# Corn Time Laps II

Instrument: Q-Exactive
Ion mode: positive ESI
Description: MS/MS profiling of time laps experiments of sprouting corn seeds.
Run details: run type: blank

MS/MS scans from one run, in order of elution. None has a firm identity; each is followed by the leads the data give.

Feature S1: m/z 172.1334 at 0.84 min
Abundant (33-100%) at m/z 116.0707 [C5H10NO2+]	130.9665	140.1071 [C8H14NO+]	148.9771	172.1334 [C9H18NO2+ (precursor)].
Less abundant (8-33%) at m/z 84.0446 [C4H6NO+]	87.0442 [C4H7O2+]	89.9400	98.0603 [C5H8NO+]	102.0549 [C4H8NO2+]	107.0856 [C8H11+]	107.9504	108.0811 [C7H10N+]	125.9612.
Low abundance (0-8%) at m/z 84.9600.
Which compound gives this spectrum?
Likely formula C9H17NO2 ([M+H]+, ion C9H18NO2+). Confidence 0.75.

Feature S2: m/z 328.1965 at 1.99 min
Abundant (33-100%) at m/z 89.0598 [C4H9O2+]	133.0860 [C6H13O3+]	283.1748 [C12H27O7+].
Less abundant (8-33%) at m/z 177.1123 [C8H17O4+].
Low abundance (0-8%) at m/z 94.9040	95.0076	132.8321	142.0085	160.1267	207.8600	311.1715 [C13H27O8+].
Identity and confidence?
[M+NH4]+ of C13H26O8, probably O=COCCOCCOCCOCCOCCOCCO. Class: Carboxylic acids and derivatives. Confidence 0.72.
Chance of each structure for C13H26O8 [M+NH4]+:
  O=COCCOCCOCCOCCOCCOCCO (0.72)
  other (0.28)

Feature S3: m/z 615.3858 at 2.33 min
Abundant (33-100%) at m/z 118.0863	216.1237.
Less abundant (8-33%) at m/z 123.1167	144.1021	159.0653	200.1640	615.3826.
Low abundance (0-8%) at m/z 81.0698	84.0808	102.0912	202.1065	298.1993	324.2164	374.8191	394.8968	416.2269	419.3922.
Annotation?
Candidate ion formulas, none certain: C31H55N2O10+ (score 0.22, explains 83%). Small ions: 123.1167 C9H15+, 118.0863 C5H12NO2+, 84.0808 C5H10N+, 81.0698 C6H9+.

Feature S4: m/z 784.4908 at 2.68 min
Abundant (33-100%) at m/z 89.0598 [C4H9O2+]	133.0859 [C6H13O3+].
Less abundant (8-33%) at m/z 87.0441 [C4H7O2+]	177.1125 [C8H17O4+]	509.0623.
Low abundance (0-8%) at m/z 108.8955	210.1141	481.3816	570.0291	732.1194.
Identity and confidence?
[M+NH4]+ of C34H70O18, probably HO-PEG17-OH, OCCOCCOCCOCCOCCOCCOCCOCCOCCOCCOCCOCCOCCOCCOCCOCCOCCO. Class: Organooxygen compounds. Confidence 0.86.
Chance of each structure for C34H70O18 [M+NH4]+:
  HO-PEG17-OH, OCCOCCOCCOCCOCCOCCOCCOCCOCCOCCOCCOCCOCCOCCOCCOCCOCCO (0.86)
  other (0.14)

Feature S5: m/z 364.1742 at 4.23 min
Abundant (33-100%) at m/z 304.1505 [C15H23NNaO4+]	364.1733 [C17H27NNaO6+ (precursor)].
Less abundant (8-33%) at m/z 162.1279 [C11H16N+].
Low abundance (0-8%) at m/z 203.8801	207.2608	298.8320.
Annotation?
Ion formula probably C17H27NNaO6+. This scan alone may not settle the call. Confidence 0.66.

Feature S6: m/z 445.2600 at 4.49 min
Abundant (33-100%) at m/z 105.0700 [C8H9+]	188.1437 [C13H18N+].
Less abundant (8-33%) at m/z 133.0648 [C9H9O+].
Low abundance (0-8%) at m/z 119.0856 [C9H11+]	368.2070.
Annotation?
Ion formula probably C27H33N4O2+. Confidence 0.81.

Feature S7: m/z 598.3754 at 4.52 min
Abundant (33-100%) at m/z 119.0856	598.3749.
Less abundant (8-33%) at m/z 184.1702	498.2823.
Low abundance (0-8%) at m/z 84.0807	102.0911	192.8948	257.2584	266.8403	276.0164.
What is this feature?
Small ions: 119.0856 C9H11+, 84.0807 C5H10N+. Often a marker: 84.0807 (lysine or pipecolate immonium); isomers are possible.

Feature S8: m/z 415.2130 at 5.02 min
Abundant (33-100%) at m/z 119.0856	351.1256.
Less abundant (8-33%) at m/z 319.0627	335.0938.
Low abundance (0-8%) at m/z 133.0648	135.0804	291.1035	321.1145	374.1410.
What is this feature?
Candidate ion formulas, none certain: C25H27N4O2+ (score 0.12, explains 51%). Small ions: 119.0856 C9H11+.

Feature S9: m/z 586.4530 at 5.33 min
Abundant (33-100%) at m/z 89.0598 [C4H9O2+]	133.0860 [C6H13O3+].
Less abundant (8-33%) at m/z 85.1011 [C6H13+]	177.1126 [C8H17O4+].
Low abundance (0-8%) at m/z 88.9626	98.1198	259.2011	309.8075	347.2599.
Identity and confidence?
Tentatively CCCCCCCCCCCOCCOCCOCCOCCOCCOCCOCCOCCOCCO or a related isomer (C29H60O10, [M+NH4]+). Class: Organooxygen compounds. Confidence 0.68.
Chance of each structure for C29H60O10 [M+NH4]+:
  CCCCCCCCCCCOCCOCCOCCOCCOCCOCCOCCOCCOCCO (0.68)
  other (0.32)

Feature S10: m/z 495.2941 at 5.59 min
Abundant (33-100%) at m/z 185.0810 [C9H13O4+]	495.2925 [C25H44NaO8+ (precursor)].
Less abundant (8-33%) at m/z 139.0755 [C8H11O2+]	167.0705 [C9H11O3+]	435.2711 [C23H40NaO6+].
Low abundance (0-8%) at m/z 95.0854 [C7H11+]	121.0649 [C8H9O+]	179.1182	241.1436 [C13H21O4+]	253.1914	281.1864	323.1470 [C15H24NaO6+].
Which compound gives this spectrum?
Likely formula C25H44O8 ([M+Na]+, ion C25H44NaO8+). Confidence 0.73.

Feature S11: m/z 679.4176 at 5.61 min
Abundant (33-100%) at m/z 679.4179 [C39H60NaO8+ (precursor)].
Less abundant (8-33%) at m/z 244.1692	262.1793	290.1743	336.1798.
Low abundance (0-8%) at m/z 83.9247	133.9126	140.1433	308.1850	392.2430	416.2576 [C25H36O5+•]	418.4632.
Best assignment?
[M+Na]+ of C39H60O8, probably CC(C)(C)c1cc(CCC(=O)OCC(CO)(CO)COC(=O)CCc2cc(C(C)(C)C)c(O)c(C(C)(C)C)c2)cc(C(C)(C)C)c1O. Class: Benzene and substituted derivatives. Another ion of the same compound would help confirm this. Confidence 0.72.

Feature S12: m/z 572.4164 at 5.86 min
Abundant (33-100%) at m/z 149.0598 [C9H9O2+]	165.0549 [C9H9O3+]	183.0654 [C9H11O4+]	211.0604 [C10H11O5+]	221.0448 [C11H9O5+]	239.0553 [C11H11O6+]	257.0659 [C11H13O7+].
Less abundant (8-33%) at m/z 137.0597 [C8H9O2+]	177.0550 [C10H9O3+]	179.0339 [C9H7O4+]	193.0499 [C10H9O4+]	229.0706 [C10H13O6+]	285.1317	313.1283 [C15H21O7+].
Low abundance (0-8%) at m/z 197.0812 [C10H13O4+]	225.1115 [C12H17O4+]	257.1382 [C13H21O5+]	522.9498.
Which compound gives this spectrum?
Ion formula probably C31H58NO8+. Confidence 0.51.

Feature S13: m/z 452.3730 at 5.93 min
Abundant (33-100%) at m/z 136.1119 [C9H14N+]	210.1127 [C11H16NO3+]	228.1234 [C11H18NO4+].
Less abundant (8-33%) at m/z 168.1022 [C9H14NO2+]	182.1176 [C10H16NO2+]	200.1278 [C10H18NO3+].
Low abundance (0-8%) at m/z 89.0596	109.1013 [C8H13+]	125.9473	150.0903	155.1071 [C9H15O2+]	164.1070 [C10H14NO+]	226.1386	391.3721	419.1137.
What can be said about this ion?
Ion formula probably C27H50NO4+. Class: Fatty Acyls. Confidence 0.76.

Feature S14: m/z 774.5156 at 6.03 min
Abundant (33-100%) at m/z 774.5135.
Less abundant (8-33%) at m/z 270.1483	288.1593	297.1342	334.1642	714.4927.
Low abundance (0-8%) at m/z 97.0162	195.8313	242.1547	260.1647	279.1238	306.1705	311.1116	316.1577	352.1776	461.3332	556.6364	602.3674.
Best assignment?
Precursor loses C2H4O2 to 714.4927.

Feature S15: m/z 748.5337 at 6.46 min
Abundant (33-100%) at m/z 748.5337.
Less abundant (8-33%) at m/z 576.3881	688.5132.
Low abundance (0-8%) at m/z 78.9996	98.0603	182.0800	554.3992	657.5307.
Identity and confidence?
Precursor loses C2H4O2 to 688.5132. Small ions: 98.0603 C5H8NO+.

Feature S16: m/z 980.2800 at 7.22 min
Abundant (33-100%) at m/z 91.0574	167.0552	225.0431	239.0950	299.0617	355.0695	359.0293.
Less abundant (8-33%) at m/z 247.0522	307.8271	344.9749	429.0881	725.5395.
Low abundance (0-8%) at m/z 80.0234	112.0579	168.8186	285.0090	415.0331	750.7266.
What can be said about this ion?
Likely siloxane background ion. Confidence 0.95.

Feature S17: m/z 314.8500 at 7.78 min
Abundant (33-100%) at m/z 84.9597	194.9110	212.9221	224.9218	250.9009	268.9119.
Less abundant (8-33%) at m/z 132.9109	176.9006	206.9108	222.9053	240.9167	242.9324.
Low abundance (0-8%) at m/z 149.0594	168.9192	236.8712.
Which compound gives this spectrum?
Likely inorganic or metal-containing ion. Confidence 0.80.
